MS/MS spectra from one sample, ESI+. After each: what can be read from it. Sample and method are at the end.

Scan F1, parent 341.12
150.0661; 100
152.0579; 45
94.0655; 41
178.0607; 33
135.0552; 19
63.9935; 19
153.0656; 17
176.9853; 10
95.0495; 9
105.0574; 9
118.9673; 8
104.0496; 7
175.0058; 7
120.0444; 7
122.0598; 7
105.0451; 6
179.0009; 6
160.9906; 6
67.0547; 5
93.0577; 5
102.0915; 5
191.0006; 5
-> By mass alone: 150.0661 C7H8N3O+, 135.0552 C7H7N2O+, 122.0598 C7H8NO+, 105.0451 C6H5N2+, 104.0496 C7H6N+, 95.0495 C6H7O+, 94.0655 C6H8N+, 67.0547 C5H7+. It comes off at 375 s.

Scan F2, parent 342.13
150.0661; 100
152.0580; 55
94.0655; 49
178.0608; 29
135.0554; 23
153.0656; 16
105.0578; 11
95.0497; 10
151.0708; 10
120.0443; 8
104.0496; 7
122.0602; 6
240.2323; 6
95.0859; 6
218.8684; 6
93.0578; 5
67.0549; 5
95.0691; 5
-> By mass alone: 150.0661 C7H8N3O+, 122.0602 C7H8NO+, 104.0496 C7H6N+, 95.0859 C7H11+, 95.0497 C6H7O+, 94.0655 C6H8N+. It comes off at 376 s.

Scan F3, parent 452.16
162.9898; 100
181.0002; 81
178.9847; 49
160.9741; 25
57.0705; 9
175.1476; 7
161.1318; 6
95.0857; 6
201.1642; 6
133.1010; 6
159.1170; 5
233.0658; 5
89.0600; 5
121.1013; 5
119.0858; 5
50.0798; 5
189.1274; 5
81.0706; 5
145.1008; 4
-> By mass alone: 159.1170 C12H15+, 133.1010 C10H13+, 121.1013 C9H13+, 95.0857 C7H11+, 89.0600 C4H9O2+. It comes off at 378 s.

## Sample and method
Sample origin: Euphorbiaceae
Acquired on: Q-Exactive Plus
Preparation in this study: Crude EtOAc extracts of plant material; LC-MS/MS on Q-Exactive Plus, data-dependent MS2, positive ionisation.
Setting: New Caledonia
Material: plant crude extract
Extract: ethyl acetate
Method: Q-Exactive Plus, ddMS2, positive mode
Title: New Caledonian Euphorbiaceae part2
MassIVE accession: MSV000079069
